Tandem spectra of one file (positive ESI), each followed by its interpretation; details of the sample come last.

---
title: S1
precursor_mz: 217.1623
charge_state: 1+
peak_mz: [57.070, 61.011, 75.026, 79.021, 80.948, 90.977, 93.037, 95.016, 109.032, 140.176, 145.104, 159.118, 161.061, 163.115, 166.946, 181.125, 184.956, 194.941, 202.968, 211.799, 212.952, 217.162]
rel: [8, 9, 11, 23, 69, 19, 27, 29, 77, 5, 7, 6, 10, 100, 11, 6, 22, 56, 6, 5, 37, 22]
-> Low-mass fragments fit 57.070 C4H9+. No formula scored well. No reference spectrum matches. Observed at 3.9 min.

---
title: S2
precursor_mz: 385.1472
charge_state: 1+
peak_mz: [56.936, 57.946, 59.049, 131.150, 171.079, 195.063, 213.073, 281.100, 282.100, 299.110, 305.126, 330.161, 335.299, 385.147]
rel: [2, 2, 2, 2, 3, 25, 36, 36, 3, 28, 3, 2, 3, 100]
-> Likely CC(O)CC(=O)OC(C)CC(=O)OC(C)CC(=O)OC(C)CC(=O)O (C16H26O9, [M+Na]+). (p = 0.78). Observed at 3.9 min.
Possible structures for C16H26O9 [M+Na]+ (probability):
CC(O)CC(=O)OC(C)CC(=O)OC(C)CC(=O)OC(C)CC(=O)O: 0.78
none of these: 0.22
Peaks:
59.049 C3H7O+
195.063 C8H12NaO4+ loss of C8H14O5
213.073 C8H14NaO5+ loss of C8H12O4
281.100 C12H18NaO6+ loss of C4H8O3
299.110 C12H20NaO7+ loss of C4H6O2
385.147 precursor

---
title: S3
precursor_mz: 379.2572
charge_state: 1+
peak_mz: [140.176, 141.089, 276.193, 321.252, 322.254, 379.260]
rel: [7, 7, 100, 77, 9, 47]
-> Ion formula probably C19H36N2NaO4+. (p = 0.50). Observed at 3.6 min.
Peaks:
141.089 C6H14NaO2+
276.193 C15H27NNaO2+ loss of C4H9NO2
321.252 C17H34N2NaO2+ loss of C2H2O2
379.260 precursor

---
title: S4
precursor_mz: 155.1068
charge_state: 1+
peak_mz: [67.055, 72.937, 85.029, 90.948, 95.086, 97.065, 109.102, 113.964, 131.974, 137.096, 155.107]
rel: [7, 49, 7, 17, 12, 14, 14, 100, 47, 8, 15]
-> Likely formula C9H14O2 ([M+H]+, ion C9H15O2+). Much of the strong signal is not assigned to this ion. Observed at 3.6 min.

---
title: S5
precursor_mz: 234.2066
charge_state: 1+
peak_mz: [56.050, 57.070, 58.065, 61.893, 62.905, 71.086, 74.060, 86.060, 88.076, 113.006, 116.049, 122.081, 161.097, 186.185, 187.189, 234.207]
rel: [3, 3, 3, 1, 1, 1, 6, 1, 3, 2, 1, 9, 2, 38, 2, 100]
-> [M+H]+ of C12H27NO3; best candidate, uncertain: N,N-bis(2-hydroxyethyl)octan-1-amine oxide, CCCCCCCC[N+]([O-])(CCO)CCO. Class: Organonitrogen compounds. (p = 0.52). Observed at 3.6 min.
Possible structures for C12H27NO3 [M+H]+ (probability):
N,N-bis(2-hydroxyethyl)octan-1-amine oxide, CCCCCCCC[N+]([O-])(CCO)CCO: 0.52
CCCCC(CC)C[N+]([O-])(CCO)CCO (in silico): 0.03
none of these: 0.45
Peaks:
56.050 C3H6N+ loss of C9H22O3
57.070 C4H9+ loss of C8H19NO3
58.065 C3H8N+ loss of C9H20O3
74.060 C3H8NO+ loss of C9H20O2
88.076 C4H10NO+ loss of C8H18O2
122.081 C4H12NO3+ loss of C8H16
186.185 C11H24NO+ loss of CH4O2
234.207 precursor

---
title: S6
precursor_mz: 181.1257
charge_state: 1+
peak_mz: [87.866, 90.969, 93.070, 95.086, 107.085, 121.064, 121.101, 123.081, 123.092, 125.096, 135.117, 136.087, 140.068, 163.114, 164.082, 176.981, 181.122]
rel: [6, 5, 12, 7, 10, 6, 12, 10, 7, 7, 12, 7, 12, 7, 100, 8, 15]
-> Composition C8H21O2S+; not identified further. Another ion of the same compound would help confirm this. Much of the strong signal is not assigned to this ion. Observed at 3.8 min.

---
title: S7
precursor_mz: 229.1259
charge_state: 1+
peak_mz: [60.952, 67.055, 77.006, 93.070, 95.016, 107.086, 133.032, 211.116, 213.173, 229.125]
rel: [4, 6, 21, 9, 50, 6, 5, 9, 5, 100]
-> Ion formula probably C12H21O2S+. (p = 0.82). Observed at 3.6 min.
Peaks:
67.055 C5H7+ loss of C7H14O2S
77.006 C2H5OS+ loss of C10H16O
93.070 C7H9+ loss of C5H12O2S
95.016 C2H7O2S+ loss of C10H14
107.086 C8H11+ loss of C4H10O2S
133.032 C5H9O2S+ loss of C7H12
211.116 C12H19OS+ loss of H2O
229.125 precursor

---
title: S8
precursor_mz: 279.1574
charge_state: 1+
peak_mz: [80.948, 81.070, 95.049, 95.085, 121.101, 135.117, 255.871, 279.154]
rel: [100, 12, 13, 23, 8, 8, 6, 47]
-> Low-mass fragments fit 135.117 C10H15+, 121.101 C9H13+, 95.085 C7H11+, 95.049 C6H7O+, 81.070 C6H9+. No formula scored well. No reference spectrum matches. Observed at 4.1 min.

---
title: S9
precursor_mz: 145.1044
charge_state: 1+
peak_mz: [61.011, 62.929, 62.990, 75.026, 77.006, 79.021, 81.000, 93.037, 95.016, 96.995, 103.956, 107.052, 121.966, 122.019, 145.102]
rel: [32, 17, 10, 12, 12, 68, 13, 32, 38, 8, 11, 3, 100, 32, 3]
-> Composition C8H17S+; not identified further. Another ion of the same compound would help confirm this. Much of the strong signal is not assigned to this ion. Observed at 3.8 min.

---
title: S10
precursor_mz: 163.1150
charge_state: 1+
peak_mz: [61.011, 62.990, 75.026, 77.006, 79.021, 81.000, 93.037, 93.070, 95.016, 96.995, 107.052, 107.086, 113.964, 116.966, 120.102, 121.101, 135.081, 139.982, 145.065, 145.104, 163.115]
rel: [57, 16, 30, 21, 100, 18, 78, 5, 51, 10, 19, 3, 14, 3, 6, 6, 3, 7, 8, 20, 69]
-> Likely formula C8H18OS ([M+H]+, ion C8H19OS+). (p = 0.89). Observed at 3.9 min.
Peaks:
61.011 C2H5S+ loss of C6H14O
62.990 CH3OS+ loss of C7H16
75.026 C3H7S+ loss of C5H12O
77.006 C2H5OS+ loss of C6H14
79.021 C2H7OS+ loss of C6H12
93.037 C3H9OS+ loss of C5H10
107.052 C4H11OS+ loss of C4H8
145.104 C8H17S+ loss of H2O
163.115 precursor

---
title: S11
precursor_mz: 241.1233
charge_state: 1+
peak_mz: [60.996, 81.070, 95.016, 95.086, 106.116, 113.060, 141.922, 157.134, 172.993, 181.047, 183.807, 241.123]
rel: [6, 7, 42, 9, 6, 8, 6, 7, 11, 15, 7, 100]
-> Low-mass fragments fit 95.086 C7H11+, 81.070 C6H9+. No formula scored well. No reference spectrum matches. Observed at 3.7 min.

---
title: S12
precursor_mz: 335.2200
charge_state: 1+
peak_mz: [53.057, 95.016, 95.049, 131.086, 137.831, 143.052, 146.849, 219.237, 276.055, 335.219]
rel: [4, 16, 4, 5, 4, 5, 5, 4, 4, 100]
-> Low-mass fragments fit 131.086 C10H11+, 95.049 C6H7O+. No formula scored well. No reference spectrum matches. Observed at 4.0 min.

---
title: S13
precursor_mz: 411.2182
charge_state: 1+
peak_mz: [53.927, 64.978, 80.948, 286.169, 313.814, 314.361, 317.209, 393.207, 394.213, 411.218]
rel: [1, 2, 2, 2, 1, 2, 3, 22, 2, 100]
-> Mass differences fit H2O to 393.207. Formula candidates: C23H28FN4O2+, score 0.25. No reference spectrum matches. Observed at 4.1 min.

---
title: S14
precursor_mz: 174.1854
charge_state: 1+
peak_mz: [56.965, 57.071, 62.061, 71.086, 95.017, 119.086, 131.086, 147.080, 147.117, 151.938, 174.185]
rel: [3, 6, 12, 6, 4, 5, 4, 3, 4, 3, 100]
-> Likely formula C10H23NO ([M+H]+, ion C10H24NO+). Observed at 3.3 min.

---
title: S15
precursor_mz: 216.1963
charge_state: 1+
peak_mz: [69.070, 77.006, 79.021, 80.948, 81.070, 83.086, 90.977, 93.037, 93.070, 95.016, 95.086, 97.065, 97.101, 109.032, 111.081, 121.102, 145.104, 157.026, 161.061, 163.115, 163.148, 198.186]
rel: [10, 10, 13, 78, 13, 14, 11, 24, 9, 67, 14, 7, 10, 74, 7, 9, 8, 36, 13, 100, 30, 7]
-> Ion formula probably C12H26NO2+. Much of the strong signal is not assigned to this ion. Observed at 4.1 min.

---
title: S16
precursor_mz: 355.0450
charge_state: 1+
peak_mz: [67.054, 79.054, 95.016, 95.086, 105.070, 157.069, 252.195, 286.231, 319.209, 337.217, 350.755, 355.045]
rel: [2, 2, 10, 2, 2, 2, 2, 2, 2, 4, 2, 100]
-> Low-mass fragments fit 105.070 C8H9+, 95.086 C7H11+, 79.054 C6H7+, 67.054 C5H7+. No formula scored well. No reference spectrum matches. Observed at 3.8 min.

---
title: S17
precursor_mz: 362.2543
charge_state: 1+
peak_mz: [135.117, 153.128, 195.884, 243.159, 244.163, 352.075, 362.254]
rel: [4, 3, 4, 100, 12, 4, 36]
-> Ion formula probably C18H36NO6+. Another ion of the same compound would help confirm this. (p = 0.62). Observed at 3.6 min.
Peaks:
135.117 C10H15+
243.159 C13H23O4+ loss of C5H13NO2
362.254 precursor

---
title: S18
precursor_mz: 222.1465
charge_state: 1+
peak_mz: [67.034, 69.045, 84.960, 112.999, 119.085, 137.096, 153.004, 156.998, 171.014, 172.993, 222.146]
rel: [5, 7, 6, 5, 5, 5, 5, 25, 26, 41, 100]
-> No formula scored well. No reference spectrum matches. Observed at 3.8 min.

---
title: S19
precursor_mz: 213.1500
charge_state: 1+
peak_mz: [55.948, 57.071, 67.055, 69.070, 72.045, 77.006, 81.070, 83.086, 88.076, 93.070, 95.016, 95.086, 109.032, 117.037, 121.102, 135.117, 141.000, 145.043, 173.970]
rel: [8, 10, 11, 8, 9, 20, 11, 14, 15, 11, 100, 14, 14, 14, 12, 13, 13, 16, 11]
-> Low-mass fragments fit 135.117 C10H15+, 121.102 C9H13+, 95.086 C7H11+, 93.070 C7H9+, 83.086 C6H11+, 81.070 C6H9+, 69.070 C5H9+, 67.055 C5H7+, 57.071 C4H9+. No formula scored well. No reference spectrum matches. Observed at 4.0 min.

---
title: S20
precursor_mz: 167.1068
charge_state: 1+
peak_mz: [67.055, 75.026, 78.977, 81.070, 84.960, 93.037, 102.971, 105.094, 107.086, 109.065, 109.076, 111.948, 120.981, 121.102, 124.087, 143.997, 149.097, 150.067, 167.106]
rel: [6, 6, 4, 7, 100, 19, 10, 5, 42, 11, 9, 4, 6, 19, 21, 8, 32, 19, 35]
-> Ion formula probably C10H15O2+. Another ion of the same compound would help confirm this. Observed at 3.4 min.

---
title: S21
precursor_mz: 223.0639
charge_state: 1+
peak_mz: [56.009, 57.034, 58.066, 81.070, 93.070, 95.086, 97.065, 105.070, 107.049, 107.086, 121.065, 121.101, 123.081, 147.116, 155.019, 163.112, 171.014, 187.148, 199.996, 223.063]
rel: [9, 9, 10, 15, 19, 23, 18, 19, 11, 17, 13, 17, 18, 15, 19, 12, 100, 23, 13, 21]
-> Low-mass fragments fit 107.086 C8H11+, 105.070 C8H9+, 95.086 C7H11+, 93.070 C7H9+, 81.070 C6H9+, 58.066 C3H8N+, 57.034 C3H5O+. No formula scored well. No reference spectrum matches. Observed at 4.0 min.

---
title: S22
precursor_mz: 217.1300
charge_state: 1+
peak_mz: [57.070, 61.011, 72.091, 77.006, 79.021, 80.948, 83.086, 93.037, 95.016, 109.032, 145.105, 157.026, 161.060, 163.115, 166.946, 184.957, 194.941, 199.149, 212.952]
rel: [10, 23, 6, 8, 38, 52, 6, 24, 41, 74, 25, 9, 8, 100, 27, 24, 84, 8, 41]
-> Low-mass fragments fit 83.086 C6H11+, 57.070 C4H9+. No formula scored well. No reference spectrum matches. Observed at 3.8 min.

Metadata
Organism: Rattus
Instrument: Q Exactive
Preparation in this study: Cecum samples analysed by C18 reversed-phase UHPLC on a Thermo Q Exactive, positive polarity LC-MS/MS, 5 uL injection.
Material: standard mix
Method: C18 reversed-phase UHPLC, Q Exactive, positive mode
Run type: standard
Study: SEED - Rat Cecum
Keywords: SEED, CMI, rat, cecum
